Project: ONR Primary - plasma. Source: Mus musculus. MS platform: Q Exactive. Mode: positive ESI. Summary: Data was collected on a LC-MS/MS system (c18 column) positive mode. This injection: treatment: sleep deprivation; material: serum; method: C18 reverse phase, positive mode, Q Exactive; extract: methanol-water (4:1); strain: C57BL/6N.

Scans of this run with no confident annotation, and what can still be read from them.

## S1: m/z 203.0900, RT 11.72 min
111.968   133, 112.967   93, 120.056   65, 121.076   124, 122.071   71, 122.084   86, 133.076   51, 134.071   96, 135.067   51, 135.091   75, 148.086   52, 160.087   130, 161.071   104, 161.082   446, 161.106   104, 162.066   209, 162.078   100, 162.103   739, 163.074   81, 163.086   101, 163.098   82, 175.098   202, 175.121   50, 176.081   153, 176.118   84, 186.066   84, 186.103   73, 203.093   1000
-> Small ions: 161.082 C8H9N4+, 135.091 C8H11N2+, 135.067 C6H7N4+, 134.071 C7H8N3+, 133.076 C8H9N2+, 122.071 C6H8N3+, 121.076 C7H9N2+, 120.056 C6H6N3+.

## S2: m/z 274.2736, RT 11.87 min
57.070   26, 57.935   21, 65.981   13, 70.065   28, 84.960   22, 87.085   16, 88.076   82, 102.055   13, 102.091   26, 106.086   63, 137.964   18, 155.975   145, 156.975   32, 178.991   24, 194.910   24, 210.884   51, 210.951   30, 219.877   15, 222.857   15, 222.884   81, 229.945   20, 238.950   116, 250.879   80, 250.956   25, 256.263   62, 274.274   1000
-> Mass differences fit H2O to 256.263. Tentative composition C16H36NO2+.

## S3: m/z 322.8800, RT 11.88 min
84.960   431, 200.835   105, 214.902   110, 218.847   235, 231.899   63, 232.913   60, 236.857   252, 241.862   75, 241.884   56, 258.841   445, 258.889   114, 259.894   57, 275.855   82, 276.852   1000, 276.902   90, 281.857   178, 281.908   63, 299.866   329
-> Reads as inorganic or metal-containing ion.
